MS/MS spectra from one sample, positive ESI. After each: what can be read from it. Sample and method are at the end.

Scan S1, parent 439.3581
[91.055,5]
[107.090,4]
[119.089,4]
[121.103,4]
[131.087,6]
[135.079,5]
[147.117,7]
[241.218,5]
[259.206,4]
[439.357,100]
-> Best ion formula, uncertain: C30H47O2+. Observed at 497 s.

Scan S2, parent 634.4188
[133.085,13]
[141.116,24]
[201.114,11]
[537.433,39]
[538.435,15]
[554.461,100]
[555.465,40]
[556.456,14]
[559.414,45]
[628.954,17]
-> Best ion formula, uncertain: C29H64NO11S+. This scan alone may not settle the call. Observed at 491 s.

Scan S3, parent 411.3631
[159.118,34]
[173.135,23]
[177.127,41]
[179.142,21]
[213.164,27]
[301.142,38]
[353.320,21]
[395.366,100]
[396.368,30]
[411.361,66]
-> Best ion formula, uncertain: C29H47O+. Observed at 507 s.

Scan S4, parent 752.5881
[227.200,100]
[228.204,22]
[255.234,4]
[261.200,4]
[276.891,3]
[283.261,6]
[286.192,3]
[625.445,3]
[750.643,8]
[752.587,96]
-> Likely CCCCCCCCCCCC(=O)OCCOCCOCCOCCOCCOCCOCCOCCOC(=O)CCCCCCCCCCC or a close isomer (C40H78O11, [M+NH4]+). This scan alone may not settle the call. Observed at 552 s.
Candidates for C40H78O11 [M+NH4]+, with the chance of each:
CCCCCCCCCCCC(=O)OCCOCCOCCOCCOCCOCCOCCOCCOC(=O)CCCCCCCCCCC (0.73)
none of these (0.27)
Peaks:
227.200 = C14H27O2+
283.261 = C18H35O2+
752.587 = C40H82NO11+ (precursor)

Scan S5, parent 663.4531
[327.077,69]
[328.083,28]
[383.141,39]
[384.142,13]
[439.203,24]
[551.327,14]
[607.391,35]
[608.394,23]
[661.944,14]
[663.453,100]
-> Best ion formula, uncertain: C42H64O4P+. Observed at 524 s.
Candidates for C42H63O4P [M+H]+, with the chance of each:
Tris(2,4-di-tert-butylphenyl)phosphate, CC(C)(C)c1ccc(OP(=O)(Oc2ccc(C(C)(C)C)cc2C(C)(C)C)Oc2ccc(C(C)(C)C)cc2C(C)(C)C)c(C(C)(C)C)c1 (0.14)
tris[4-(2,4,4-trimethylpentan-2-yl)phenyl] phosphate, CC(C)(C)CC(C)(C)c1ccc(OP(=O)(Oc2ccc(C(C)(C)CC(C)(C)C)cc2)Oc2ccc(C(C)(C)CC(C)(C)C)cc2)cc1 (0.03)
none of these (0.83)
Peaks:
383.141 = C22H24O4P+
439.203 = C26H32O4P+
551.327 = C34H48O4P+
607.391 = C38H56O4P+ loss of C4H8
663.453 = C42H64O4P+ (precursor)

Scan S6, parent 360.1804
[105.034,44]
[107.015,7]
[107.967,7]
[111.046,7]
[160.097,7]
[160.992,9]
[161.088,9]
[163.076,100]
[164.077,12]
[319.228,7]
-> Likely Di(propylene glycol) dibenzoate, CC(COCC(C)OC(=O)c1ccccc1)OC(=O)c1ccccc1 or a close isomer (C20H22O5, [M+NH4]+). Observed at 560 s.
Candidates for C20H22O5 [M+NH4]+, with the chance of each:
Di(propylene glycol) dibenzoate, CC(COCC(C)OC(=O)c1ccccc1)OC(=O)c1ccccc1 (0.33)
2-(2-benzoyloxypropoxy)propyl benzoate, CC(COC(=O)c1ccccc1)OCC(C)OC(=O)c1ccccc1 (0.14)
2-(1-benzoyloxypropan-2-yloxy)propyl benzoate, CC(COC(=O)c1ccccc1)OC(C)COC(=O)c1ccccc1 (0.06)
3-(3-benzoyloxypropoxy)propyl benzoate, O=C(OCCCOCCCOC(=O)c1ccccc1)c1ccccc1 (0.04)
none of these (0.43)
Peaks:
105.034 = C7H5O+
160.097 = C7H14NO3+
163.076 = C10H11O2+

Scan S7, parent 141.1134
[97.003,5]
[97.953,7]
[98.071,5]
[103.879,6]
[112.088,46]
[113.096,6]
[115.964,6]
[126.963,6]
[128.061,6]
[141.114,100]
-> [M+H]+ of C6H12N4; best candidate, uncertain: Methenamine, C1N2CN3CN1CN(C2)C3. Observed at 550 s.
Candidates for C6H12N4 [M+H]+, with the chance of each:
Methenamine, C1N2CN3CN1CN(C2)C3 (0.53)
1,3,5,7-tetrazatricyclo[5.1.1.13,5]decane, C1N2CN1CN1CN(C1)C2 (0.27)
1,3,5-triazatricyclo[3.3.1.03,7]nonan-7-amine, NC12CN3CN(CN1C3)C2 (0.07)
none of these (0.13)
Peaks:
98.071 = C4H8N3+ loss of C2H5N
112.088 = C5H10N3+ loss of CH3N
141.114 = C6H13N4+ (precursor)

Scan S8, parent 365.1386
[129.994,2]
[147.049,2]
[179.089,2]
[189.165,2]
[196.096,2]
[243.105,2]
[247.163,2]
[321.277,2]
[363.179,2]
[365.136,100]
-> Best ion formula, uncertain: C20H22NaO5+. This scan alone may not settle the call. Observed at 535 s.

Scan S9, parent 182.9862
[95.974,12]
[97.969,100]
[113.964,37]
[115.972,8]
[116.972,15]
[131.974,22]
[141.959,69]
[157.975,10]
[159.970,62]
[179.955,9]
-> Reads as inorganic or metal-containing ion. Observed at 599 s.

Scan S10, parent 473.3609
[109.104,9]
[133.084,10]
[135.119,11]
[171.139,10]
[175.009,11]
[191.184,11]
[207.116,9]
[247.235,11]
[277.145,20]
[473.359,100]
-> Best ion formula, uncertain: C28H50NaO4+. Another ion of the same compound would help confirm this. Observed at 539 s.

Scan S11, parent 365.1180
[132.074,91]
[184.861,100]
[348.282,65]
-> Best ion formula, uncertain: C16H22NaO8+. Another ion of the same compound would help confirm this. Observed at 584 s.

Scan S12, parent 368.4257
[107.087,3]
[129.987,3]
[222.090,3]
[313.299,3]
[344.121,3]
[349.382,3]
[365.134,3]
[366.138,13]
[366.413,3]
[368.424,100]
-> Best ion formula, uncertain: C25H54N+. Observed at 582 s.

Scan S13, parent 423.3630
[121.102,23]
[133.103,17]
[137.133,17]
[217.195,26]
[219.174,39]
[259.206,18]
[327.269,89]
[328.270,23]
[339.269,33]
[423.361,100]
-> Ion C30H47O+, likely [M+H]+ of C30H46O; structure open. Observed at 507 s.
Peaks:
121.102 = C9H13+
137.133 = C10H17+
217.195 = C16H25+
219.174 = C15H23O+
259.206 = C18H27O+
327.269 = C23H35O+ loss of C7H12
339.269 = C24H35O+ loss of C6H12
423.361 = C30H47O+ (precursor)

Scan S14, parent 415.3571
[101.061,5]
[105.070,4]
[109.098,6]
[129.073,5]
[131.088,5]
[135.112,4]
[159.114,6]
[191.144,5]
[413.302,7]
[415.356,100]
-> Best ion formula, uncertain: C28H47O2+. Observed at 501 s.

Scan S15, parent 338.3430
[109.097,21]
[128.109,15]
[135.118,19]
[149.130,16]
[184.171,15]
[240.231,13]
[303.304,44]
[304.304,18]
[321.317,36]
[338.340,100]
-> Likely the lipid FA 22:1 amide (C22H43NO, [M+H]+). Observed at 503 s.

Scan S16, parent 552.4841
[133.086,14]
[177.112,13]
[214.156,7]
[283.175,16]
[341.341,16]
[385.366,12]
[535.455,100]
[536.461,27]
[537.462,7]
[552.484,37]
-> Ion C30H66NO7+, likely [M+NH4]+ of C30H62O7; structure open. Class: Organooxygen compounds. This scan alone may not settle the call. Observed at 515 s.
Candidates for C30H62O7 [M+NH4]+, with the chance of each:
CCCCCCCCCCCCCCCCCCOCCOCCOCCOCCOCCOCCO (0.39)
none of these (0.61)
Peaks:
214.156 = C15H20N+
283.175 = C12H27O7+
535.455 = C30H63O7+ loss of NH3
552.484 = C30H66NO7+ (precursor)

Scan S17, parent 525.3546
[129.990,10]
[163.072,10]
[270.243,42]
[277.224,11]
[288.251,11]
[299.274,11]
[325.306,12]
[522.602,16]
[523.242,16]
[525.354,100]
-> Best ion formula, uncertain: C31H50NaO5+. Another ion of the same compound would help confirm this. Observed at 561 s.

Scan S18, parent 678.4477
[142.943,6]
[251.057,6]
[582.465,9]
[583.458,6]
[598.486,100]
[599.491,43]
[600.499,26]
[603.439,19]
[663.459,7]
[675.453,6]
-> Best ion formula, uncertain: C31H68NO12S+. Another ion of the same compound would help confirm this. Observed at 493 s.

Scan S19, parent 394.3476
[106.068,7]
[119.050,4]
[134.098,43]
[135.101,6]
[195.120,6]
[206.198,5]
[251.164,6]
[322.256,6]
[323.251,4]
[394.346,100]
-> Best ion formula, uncertain: C28H44N+. This scan alone may not settle the call. Observed at 550 s.

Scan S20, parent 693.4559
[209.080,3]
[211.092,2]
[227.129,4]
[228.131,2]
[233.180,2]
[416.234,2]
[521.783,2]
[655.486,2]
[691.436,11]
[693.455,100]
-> Composition C37H66NaO10+; not identified further. Another ion of the same compound would help confirm this. Observed at 493 s.

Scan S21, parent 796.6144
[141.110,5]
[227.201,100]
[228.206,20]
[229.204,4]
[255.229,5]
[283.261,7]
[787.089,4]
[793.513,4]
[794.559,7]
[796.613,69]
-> [M+NH4]+ of C42H82O12; a weak lead is CCCCCCCCCCCC(=O)OCCOCCOCCOCCOCCOCCOCCOCCOCCOC(=O)CCCCCCCCCCC or something close to it. This scan alone may not settle the call. Observed at 549 s.
Candidates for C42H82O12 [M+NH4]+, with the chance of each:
CCCCCCCCCCCC(=O)OCCOCCOCCOCCOCCOCCOCCOCCOCCOC(=O)CCCCCCCCCCC (0.53)
CCCCCCCCCCCCCC(=O)OCCOCCOCCOCCOCCOCCOCCOCCOCCOC(=O)CCCCCCCCC (in silico) (0.03)
none of these (0.44)
Peaks:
227.201 = C14H27O2+
255.229 = C16H31O2+
283.261 = C18H35O2+
796.613 = C42H86NO12+ (precursor)

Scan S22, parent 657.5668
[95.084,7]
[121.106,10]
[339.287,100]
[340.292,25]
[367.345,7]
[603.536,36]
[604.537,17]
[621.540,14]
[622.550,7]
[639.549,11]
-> Best ion formula, uncertain: C39H77O7+. Observed at 533 s.
Peaks:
95.084 = C7H11+
339.287 = C21H39O3+
603.536 = C39H71O4+ loss of 3 H2O
621.540 = C39H73O5+ loss of 2 H2O
639.549 = C39H75O6+ loss of H2O

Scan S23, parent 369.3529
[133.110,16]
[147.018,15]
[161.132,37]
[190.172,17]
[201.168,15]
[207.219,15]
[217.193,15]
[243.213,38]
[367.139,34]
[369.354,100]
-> Best ion formula, uncertain: C27H45+. This scan alone may not settle the call. Observed at 586 s.

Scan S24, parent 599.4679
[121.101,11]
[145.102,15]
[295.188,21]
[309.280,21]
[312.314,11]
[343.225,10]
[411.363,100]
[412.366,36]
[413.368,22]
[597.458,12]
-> Best ion formula, uncertain: C38H63O5+. Observed at 560 s.
Peaks:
121.101 = C9H13+
145.102 = C11H13+
295.188 = C17H27O4+
309.280 = C20H37O2+
343.225 = C22H31O3+
411.363 = C29H47O+

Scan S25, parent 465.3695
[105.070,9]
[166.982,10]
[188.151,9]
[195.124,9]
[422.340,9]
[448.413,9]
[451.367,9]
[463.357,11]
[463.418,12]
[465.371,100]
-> Best ion formula, uncertain: C30H50NaO2+. Another ion of the same compound would help confirm this. Observed at 516 s.

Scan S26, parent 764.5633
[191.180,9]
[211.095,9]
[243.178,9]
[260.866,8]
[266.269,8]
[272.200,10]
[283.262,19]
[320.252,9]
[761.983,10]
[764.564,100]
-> Composition C42H79NNaO9+; not identified further. Another ion of the same compound would help confirm this. Observed at 551 s.

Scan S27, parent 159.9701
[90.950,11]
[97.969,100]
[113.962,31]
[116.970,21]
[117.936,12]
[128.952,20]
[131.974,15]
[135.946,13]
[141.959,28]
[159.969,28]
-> Reads as inorganic or metal-containing ion. This scan alone may not settle the call. Observed at 598 s.

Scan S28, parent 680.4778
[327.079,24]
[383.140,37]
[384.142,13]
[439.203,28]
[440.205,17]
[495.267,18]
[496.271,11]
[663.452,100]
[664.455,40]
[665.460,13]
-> Likely Tris(2,4-di-tert-butylphenyl)phosphate, CC(C)(C)c1ccc(OP(=O)(Oc2ccc(C(C)(C)C)cc2C(C)(C)C)Oc2ccc(C(C)(C)C)cc2C(C)(C)C)c(C(C)(C)C)c1 (C42H63O4P, [M+NH4]+). Observed at 530 s.
Candidates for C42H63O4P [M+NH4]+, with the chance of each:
Tris(2,4-di-tert-butylphenyl)phosphate, CC(C)(C)c1ccc(OP(=O)(Oc2ccc(C(C)(C)C)cc2C(C)(C)C)Oc2ccc(C(C)(C)C)cc2C(C)(C)C)c(C(C)(C)C)c1 (0.83)
none of these (0.17)
Peaks:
383.140 = C22H24O4P+
439.203 = C26H32O4P+
495.267 = C30H40O4P+
663.452 = C42H64O4P+ loss of NH3

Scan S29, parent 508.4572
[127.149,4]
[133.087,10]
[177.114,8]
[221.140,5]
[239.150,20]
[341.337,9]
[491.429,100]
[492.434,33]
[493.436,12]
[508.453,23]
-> Ion C28H62NO6+, likely [M+NH4]+ of C28H58O6; structure open. Class: Organooxygen compounds. This scan alone may not settle the call. Observed at 517 s.
Candidates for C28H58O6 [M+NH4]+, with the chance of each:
2-[2-[2-[2-(2-octadecoxyethoxy)ethoxy]ethoxy]ethoxy]ethanol, CCCCCCCCCCCCCCCCCCOCCOCCOCCOCCOCCO (0.36)
none of these (0.64)
Peaks:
127.149 = C9H19+
491.429 = C28H59O6+ loss of NH3
508.453 = C28H62NO6+ (precursor)

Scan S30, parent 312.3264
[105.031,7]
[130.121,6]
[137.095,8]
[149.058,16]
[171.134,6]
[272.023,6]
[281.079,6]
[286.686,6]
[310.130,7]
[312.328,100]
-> Best ion formula, uncertain: C20H42NO+. The call may need more than this one scan. Observed at 501 s.

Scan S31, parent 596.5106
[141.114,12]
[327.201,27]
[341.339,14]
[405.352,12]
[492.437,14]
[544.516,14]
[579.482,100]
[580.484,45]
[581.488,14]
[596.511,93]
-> Ion C32H70NO8+, likely [M+NH4]+ of C32H66O8; structure open. This scan alone may not settle the call. Observed at 513 s.
Candidates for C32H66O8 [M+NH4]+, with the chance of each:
CCCCCCCCCCCCCCCCCCOCCOCCOCCOCCOCCOCCOCCO (0.43)
none of these (0.57)
Peaks:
327.201 = C14H31O8+
405.352 = C23H49O5+
492.437 = C31H58NO3+
579.482 = C32H67O8+ loss of NH3
596.511 = C32H70NO8+ (precursor)

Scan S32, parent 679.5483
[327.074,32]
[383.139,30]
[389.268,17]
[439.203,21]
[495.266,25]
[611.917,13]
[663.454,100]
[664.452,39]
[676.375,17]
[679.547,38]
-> Best ion formula, uncertain: C39H76NaO7+. Another ion of the same compound would help confirm this. Much of the strong signal is not assigned to this ion. Observed at 534 s.

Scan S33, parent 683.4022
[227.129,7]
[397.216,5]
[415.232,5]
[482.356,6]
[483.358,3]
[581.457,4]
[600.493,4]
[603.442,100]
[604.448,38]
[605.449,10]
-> Ion C31H64NaO12S+, likely [M+Na]+ of C31H64O12S; structure open. This scan alone may not settle the call. Observed at 494 s.
Candidates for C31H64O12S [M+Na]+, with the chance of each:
CCCCCCCCCCCCCCCOCCOCCOCCOCCOCCOCCOCCOCCOS(=O)(=O)O (in silico) (0.15)
none of these (0.85)
Peaks:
227.129 = C12H19O4+
603.442 = C31H64NaO9+ loss of SO3

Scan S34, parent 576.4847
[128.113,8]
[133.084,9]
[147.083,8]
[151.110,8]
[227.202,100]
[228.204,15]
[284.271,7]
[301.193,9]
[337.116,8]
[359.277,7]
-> Composition C32H66NO7+; not identified further. This scan alone may not settle the call. Observed at 566 s.

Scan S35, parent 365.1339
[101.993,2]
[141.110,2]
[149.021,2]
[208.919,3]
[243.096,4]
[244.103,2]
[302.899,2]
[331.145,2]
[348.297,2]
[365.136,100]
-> Best ion formula, uncertain: C20H22NaO5+. This scan alone may not settle the call. Observed at 537 s.
Peaks:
243.096 = C13H16NaO3+
365.136 = C20H22NaO5+ (precursor)

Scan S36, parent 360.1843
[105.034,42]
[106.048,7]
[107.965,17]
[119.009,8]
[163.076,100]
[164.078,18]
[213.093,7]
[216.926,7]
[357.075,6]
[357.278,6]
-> Likely Di(propylene glycol) dibenzoate, CC(COCC(C)OC(=O)c1ccccc1)OC(=O)c1ccccc1 or a close isomer (C20H22O5, [M+NH4]+). Class: Benzene and substituted derivatives. Observed at 585 s.
Candidates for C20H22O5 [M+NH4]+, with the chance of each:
Di(propylene glycol) dibenzoate, CC(COCC(C)OC(=O)c1ccccc1)OC(=O)c1ccccc1 (0.33)
2-(2-benzoyloxypropoxy)propyl benzoate, CC(COC(=O)c1ccccc1)OCC(C)OC(=O)c1ccccc1 (0.14)
2-(1-benzoyloxypropan-2-yloxy)propyl benzoate, CC(COC(=O)c1ccccc1)OC(C)COC(=O)c1ccccc1 (0.06)
3-(3-benzoyloxypropoxy)propyl benzoate, O=C(OCCCOCCCOC(=O)c1ccccc1)c1ccccc1 (0.04)
none of these (0.43)
Peaks:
105.034 = C7H5O+
163.076 = C10H11O2+

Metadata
Species: Homo sapiens
MS platform: maXis
Sample metadata: material: skin swab
Study: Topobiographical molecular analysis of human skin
